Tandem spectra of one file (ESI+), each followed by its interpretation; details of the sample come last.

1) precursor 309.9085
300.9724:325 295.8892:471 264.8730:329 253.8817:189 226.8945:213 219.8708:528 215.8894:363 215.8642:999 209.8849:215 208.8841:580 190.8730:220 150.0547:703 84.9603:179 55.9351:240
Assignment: Likely inorganic or metal-containing ion. Estimated probability 0.65. The spectrum may be mixed. Retention 4.6 min. Collision energy 40.

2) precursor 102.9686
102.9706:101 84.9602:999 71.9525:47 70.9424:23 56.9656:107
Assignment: Likely inorganic or metal-containing ion. Estimated probability 0.80. Retention 4.6 min. Collision energy 40.

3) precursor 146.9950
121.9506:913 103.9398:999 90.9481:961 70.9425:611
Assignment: Likely inorganic or metal-containing ion. Estimated probability 0.65. The spectrum may be mixed. Retention 4.6 min. Collision energy 40.

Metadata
Sample origin: Triticum aestivum
MS platform: Thermo Q Exactive HF-X Orbitrap
Sample: extract: 80% methanol; method: positive polarity, C18; material: grain; strain: Zhengmai 7698; chromatography: Reversed phase; Thermo Hypersil GOLD C18 (100 x 2.1mm, 1.9um); cultivar: ZM7698
Project: Comparative untargeted metabolomics analysis the wheat grains in cultivars zhengmai 7698 and zhoumai 22
